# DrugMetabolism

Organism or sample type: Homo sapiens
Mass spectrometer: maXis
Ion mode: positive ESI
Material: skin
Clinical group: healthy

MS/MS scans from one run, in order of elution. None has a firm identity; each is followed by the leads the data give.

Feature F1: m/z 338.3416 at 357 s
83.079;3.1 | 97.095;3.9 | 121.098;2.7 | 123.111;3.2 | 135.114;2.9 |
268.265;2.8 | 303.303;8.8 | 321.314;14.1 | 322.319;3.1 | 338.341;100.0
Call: Probably FA 22:1 amide, C22H43NO, as [M+H]+.

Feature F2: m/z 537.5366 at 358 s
280.196;4.0 | 281.292;22.3 C18H37N2+ | 282.279;100.0 C18H36NO+ | 283.280;14.1 | 299.306;59.0 C18H39N2O+ |
300.311;9.5 | 381.814;4.8 | 489.822;5.0 | 535.410;4.5 | 537.534;68.4 C34H69N2O2+ precursor
Call: Tentatively N-[2-(hexadecanoylamino)ethyl]hexadecanamide, CCCCCCCCCCCCCCCC(=O)NCCNC(=O)CCCCCCCCCCCCCCC or a related isomer (C34H68N2O2, [M+H]+). This scan alone may not settle the call. Estimated probability 0.63.
Candidates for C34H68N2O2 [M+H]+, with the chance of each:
N-[2-(hexadecanoylamino)ethyl]hexadecanamide, CCCCCCCCCCCCCCCC(=O)NCCNC(=O)CCCCCCCCCCCCCCC (0.63)
other (0.37)

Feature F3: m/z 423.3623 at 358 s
121.096;6.1 | 135.113;7.0 | 205.193;8.5 C15H25+ | 217.194;11.8 C16H25+ | 219.173;23.1 C15H23O+ |
259.204;5.7 C18H27O+ loss of C12H20 | 327.268;54.0 C23H35O+ loss of C7H12 | 328.273;9.9 | 339.268;16.4 C24H35O+ loss of C6H12 | 423.362;100.0 C30H47O+ precursor
Call: Ion C30H47O+, likely [M+H]+ of C30H46O; structure open. Estimated probability 0.85.

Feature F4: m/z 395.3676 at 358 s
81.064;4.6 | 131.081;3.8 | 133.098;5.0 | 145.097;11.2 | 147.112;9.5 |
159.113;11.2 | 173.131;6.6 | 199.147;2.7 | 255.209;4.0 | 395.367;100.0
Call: Best ion formula, uncertain: C29H47+.

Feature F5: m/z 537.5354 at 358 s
281.296;30.5 C18H37N2+ | 282.278;100.0 C18H36NO+ | 283.284;23.5 | 284.282;2.9 | 299.305;71.3 C18H39N2O+ |
300.310;12.2 | 489.803;4.9 | 519.524;4.6 C34H67N2O+ loss of H2O | 535.392;5.6 | 537.537;74.3 C34H69N2O2+ precursor
Call: Tentatively N-[2-(hexadecanoylamino)ethyl]hexadecanamide, CCCCCCCCCCCCCCCC(=O)NCCNC(=O)CCCCCCCCCCCCCCC or a related isomer (C34H68N2O2, [M+H]+). Estimated probability 0.65.
Candidates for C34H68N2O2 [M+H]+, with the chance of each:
N-[2-(hexadecanoylamino)ethyl]hexadecanamide, CCCCCCCCCCCCCCCC(=O)NCCNC(=O)CCCCCCCCCCCCCCC (0.65)
other (0.35)

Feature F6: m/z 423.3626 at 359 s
109.095;14.9 | 133.097;14.7 | 137.129;15.7 | 193.156;13.0 | 205.193;13.8 C15H25+ |
217.193;19.7 C16H25+ | 219.173;26.4 C15H23O+ | 327.268;86.1 C23H35O+ loss of C7H12 | 339.270;14.5 C24H35O+ loss of C6H12 | 423.363;100.0 C30H47O+ precursor
Call: Ion C30H47O+, likely [M+H]+ of C30H46O; structure open. Estimated probability 0.84.

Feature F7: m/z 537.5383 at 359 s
281.295;52.0 C18H37N2+ | 282.277;100.0 C18H36NO+ | 283.283;37.9 | 284.235;2.9 | 299.304;72.0 C18H39N2O+ |
300.311;14.2 | 426.802;2.9 | 489.807;5.3 | 535.393;6.5 | 537.537;97.5 C34H69N2O2+ precursor
Call: Tentatively N-[2-(hexadecanoylamino)ethyl]hexadecanamide, CCCCCCCCCCCCCCCC(=O)NCCNC(=O)CCCCCCCCCCCCCCC or a related isomer (C34H68N2O2, [M+H]+). Likely class: Fatty Acyls. Estimated probability 0.66.
Candidates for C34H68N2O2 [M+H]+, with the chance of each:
N-[2-(hexadecanoylamino)ethyl]hexadecanamide, CCCCCCCCCCCCCCCC(=O)NCCNC(=O)CCCCCCCCCCCCCCC (0.66)
other (0.34)

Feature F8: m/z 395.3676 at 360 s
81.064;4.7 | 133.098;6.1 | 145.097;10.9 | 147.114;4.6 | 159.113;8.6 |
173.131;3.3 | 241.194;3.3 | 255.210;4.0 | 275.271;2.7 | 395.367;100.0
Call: Best ion formula, uncertain: C29H47+. This scan alone may not settle the call.

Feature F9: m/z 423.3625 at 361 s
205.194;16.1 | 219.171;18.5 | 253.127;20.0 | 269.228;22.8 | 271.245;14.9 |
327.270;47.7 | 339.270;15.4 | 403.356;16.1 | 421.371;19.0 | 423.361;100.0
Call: Best ion formula, uncertain: C30H47O+. This scan alone may not settle the call.

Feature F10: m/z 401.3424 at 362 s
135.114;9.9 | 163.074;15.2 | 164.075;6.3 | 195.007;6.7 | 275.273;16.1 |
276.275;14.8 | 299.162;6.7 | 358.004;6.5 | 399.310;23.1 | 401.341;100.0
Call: Best ion formula, uncertain: C27H45O2+. This scan alone may not settle the call.

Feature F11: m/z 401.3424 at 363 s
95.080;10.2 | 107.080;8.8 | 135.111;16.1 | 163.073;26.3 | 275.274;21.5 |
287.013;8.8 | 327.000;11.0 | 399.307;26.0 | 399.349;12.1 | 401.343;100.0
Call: The ion is C27H45O2+. This scan alone may not settle the call.

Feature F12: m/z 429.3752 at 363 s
123.118;4.3 C9H15+ | 149.091;3.2 | 175.107;5.3 | 229.160;4.7 | 353.324;4.2 |
393.353;6.5 C29H45+ loss of 2 H2O | 411.364;34.7 C29H47O+ loss of H2O | 412.371;4.9 | 427.365;2.9 | 429.373;100.0 C29H49O2+ precursor
Call: The ion is C29H49O2+. This scan alone may not settle the call. Estimated probability 0.95.

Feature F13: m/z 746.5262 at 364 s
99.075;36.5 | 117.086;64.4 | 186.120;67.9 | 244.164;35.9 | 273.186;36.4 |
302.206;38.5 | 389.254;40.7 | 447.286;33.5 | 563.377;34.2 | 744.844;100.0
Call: Formula: undetermined. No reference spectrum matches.

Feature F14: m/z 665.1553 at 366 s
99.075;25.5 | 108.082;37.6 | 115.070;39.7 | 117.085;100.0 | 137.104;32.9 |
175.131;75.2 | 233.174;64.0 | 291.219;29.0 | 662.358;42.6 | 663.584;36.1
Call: Fragments with one fitting formula: 108.082 C7H10N+. Formula: undetermined. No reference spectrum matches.

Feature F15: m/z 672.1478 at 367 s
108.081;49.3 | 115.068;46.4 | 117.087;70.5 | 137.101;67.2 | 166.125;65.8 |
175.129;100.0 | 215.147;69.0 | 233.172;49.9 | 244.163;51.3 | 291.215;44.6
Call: Fragments with one fitting formula: 108.081 C7H10N+. Formula: undetermined. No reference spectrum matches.

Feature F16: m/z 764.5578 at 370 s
101.092;31.6 | 108.080;44.8 C7H10N+ | 115.074;33.7 C6H11O2+ | 117.088;81.7 | 137.102;38.5 |
166.125;47.7 | 175.130;100.0 | 204.150;41.5 | 233.174;88.7 C12H25O4+ | 291.214;80.7 C15H31O5+
Call: Best ion formula, uncertain: C42H79NNaO9+. Another ion of the same compound would help confirm this. Estimated probability 0.56.

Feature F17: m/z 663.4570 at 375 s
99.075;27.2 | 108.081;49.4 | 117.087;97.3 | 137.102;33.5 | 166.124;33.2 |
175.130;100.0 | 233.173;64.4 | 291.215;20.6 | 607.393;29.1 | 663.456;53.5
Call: The ion is C42H64O4P+. This scan alone may not settle the call. Much of the strong signal is not assigned to this ion.

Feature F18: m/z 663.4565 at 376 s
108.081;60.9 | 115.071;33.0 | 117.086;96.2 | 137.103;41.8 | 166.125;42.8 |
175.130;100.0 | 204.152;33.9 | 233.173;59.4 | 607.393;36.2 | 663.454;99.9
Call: Best ion formula, uncertain: C42H64O4P+. This scan alone may not settle the call. Much of the strong signal is not assigned to this ion.

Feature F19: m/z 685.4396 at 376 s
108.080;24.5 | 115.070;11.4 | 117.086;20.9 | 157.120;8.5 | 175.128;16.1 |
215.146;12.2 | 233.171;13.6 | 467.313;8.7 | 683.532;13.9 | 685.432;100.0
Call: Best ion formula, uncertain: C42H63NaO4P+. Another ion of the same compound would help confirm this. Much of the strong signal is not assigned to this ion.

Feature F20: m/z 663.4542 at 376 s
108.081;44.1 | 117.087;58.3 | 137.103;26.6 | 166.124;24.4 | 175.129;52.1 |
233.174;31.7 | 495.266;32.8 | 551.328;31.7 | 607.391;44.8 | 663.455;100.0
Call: The ion is C42H64O4P+. This scan alone may not settle the call.

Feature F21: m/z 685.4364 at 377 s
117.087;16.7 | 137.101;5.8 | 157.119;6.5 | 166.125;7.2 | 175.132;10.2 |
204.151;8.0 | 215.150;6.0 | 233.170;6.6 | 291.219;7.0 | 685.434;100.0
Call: The ion is C42H63NaO4P+. Another ion of the same compound would help confirm this.

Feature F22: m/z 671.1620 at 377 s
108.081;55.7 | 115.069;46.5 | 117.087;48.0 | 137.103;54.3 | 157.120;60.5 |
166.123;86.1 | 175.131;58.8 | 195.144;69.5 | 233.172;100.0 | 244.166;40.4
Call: Fragments with one fitting formula: 166.123 C10H16NO+, 108.081 C7H10N+. Formula: undetermined. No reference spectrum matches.

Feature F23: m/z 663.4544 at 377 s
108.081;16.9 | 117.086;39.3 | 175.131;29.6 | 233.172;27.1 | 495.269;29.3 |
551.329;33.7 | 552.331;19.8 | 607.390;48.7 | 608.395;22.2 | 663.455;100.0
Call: The ion is C42H64O4P+. This scan alone may not settle the call.

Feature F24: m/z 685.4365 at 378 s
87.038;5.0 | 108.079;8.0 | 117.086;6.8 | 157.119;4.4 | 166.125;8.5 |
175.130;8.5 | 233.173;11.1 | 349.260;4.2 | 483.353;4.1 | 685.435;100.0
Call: The ion is C42H63NaO4P+. Another ion of the same compound would help confirm this.

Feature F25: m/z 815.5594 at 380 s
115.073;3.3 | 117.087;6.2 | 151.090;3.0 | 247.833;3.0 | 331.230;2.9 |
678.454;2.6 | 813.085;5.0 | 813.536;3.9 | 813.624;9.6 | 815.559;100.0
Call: Best ion formula, uncertain: C46H81NaO8P+. Another ion of the same compound would help confirm this.

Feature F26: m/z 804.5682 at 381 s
101.091;61.6 | 117.087;100.0 | 175.130;98.5 | 186.122;81.1 C8H16N3O2+ | 215.143;95.5 C15H19O+ |
233.173;52.1 C12H25O4+ | 244.165;88.5 C11H22N3O3+ | 273.187;47.4 | 302.211;55.9 C19H28NO2+ | 331.225;57.1
Call: Best ion formula, uncertain: C45H79N3O7P+. Another ion of the same compound would help confirm this. Estimated probability 0.54.

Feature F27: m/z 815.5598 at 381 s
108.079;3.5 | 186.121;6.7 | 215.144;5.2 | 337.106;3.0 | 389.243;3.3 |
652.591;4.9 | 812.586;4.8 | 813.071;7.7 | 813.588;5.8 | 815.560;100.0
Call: Best ion formula, uncertain: C46H81NaO8P+. Another ion of the same compound would help confirm this.

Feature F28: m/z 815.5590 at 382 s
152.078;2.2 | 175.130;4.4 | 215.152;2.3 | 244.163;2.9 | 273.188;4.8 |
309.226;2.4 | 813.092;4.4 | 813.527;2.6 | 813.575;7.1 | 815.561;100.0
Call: Best ion formula, uncertain: C46H81NaO8P+. Another ion of the same compound would help confirm this.

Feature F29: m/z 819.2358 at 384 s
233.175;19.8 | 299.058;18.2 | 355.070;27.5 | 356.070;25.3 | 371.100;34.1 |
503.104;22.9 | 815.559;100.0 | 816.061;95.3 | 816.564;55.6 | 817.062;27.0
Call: Likely siloxane background ion. This scan alone may not settle the call. Estimated probability 0.93.

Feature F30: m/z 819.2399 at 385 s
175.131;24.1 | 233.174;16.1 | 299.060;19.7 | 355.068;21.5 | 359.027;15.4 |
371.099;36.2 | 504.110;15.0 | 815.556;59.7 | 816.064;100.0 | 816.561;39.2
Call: Likely siloxane background ion. This scan alone may not settle the call. Estimated probability 0.93.
